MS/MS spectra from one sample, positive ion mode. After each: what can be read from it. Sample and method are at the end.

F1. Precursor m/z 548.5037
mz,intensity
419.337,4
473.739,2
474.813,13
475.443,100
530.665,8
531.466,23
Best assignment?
Ion formula C35H66NO3+; adduct and structure open. A better scan would help confirm this. Much of the strong signal is not assigned to this ion. Elutes at 1392 s.

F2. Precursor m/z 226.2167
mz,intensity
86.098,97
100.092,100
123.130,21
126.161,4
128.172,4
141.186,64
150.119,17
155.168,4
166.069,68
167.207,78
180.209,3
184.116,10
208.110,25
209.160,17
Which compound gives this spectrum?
Ion formula probably C14H28NO+. A better scan would help confirm this. Much of the strong signal is not assigned to this ion. Elutes at 1370 s.

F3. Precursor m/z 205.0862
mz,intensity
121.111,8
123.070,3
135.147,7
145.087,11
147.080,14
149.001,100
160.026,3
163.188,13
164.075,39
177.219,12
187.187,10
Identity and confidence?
Ion formula probably C12H13O3+. A better scan would help confirm this. Much of the strong signal is not assigned to this ion. Elutes at 1369 s.

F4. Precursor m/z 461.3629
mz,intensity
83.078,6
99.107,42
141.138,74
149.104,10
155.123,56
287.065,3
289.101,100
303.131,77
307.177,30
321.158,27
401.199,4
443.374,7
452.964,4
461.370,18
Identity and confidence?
Ion formula C29H49O4+; adduct and structure open. A better scan would help confirm this. Much of the strong signal is not assigned to this ion. Elutes at 1378 s.

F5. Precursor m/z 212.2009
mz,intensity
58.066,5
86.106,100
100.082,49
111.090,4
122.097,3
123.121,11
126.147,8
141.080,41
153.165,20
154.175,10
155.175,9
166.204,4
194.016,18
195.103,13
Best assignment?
Ion formula probably C13H26NO+. A better scan would help confirm this. Much of the strong signal is not assigned to this ion. Elutes at 1375 s.

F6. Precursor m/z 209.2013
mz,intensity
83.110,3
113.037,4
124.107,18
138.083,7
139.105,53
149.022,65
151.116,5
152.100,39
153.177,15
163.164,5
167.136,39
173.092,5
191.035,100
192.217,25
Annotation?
Ion formula C13H25N2+; adduct and structure open. A better scan would help confirm this. Much of the strong signal is not assigned to this ion. Elutes at 1377 s.

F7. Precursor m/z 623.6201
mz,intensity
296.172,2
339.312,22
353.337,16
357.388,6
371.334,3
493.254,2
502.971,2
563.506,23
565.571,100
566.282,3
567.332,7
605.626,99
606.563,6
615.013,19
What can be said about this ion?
Reads as inorganic or metal-containing ion. A better scan would help confirm this. Estimated probability 0.78. Elutes at 1365 s.

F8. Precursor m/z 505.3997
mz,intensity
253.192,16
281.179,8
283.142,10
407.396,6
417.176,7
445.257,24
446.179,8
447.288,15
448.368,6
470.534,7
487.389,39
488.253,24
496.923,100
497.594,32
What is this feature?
Ion formula probably C30H53N2O4+. A better scan would help confirm this. Elutes at 1390 s.

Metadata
Mass spectrometer: LTQ Velos ETD
Method: LC-MS/MS lipidomics, positive mode
Run type: pooled QC
Project: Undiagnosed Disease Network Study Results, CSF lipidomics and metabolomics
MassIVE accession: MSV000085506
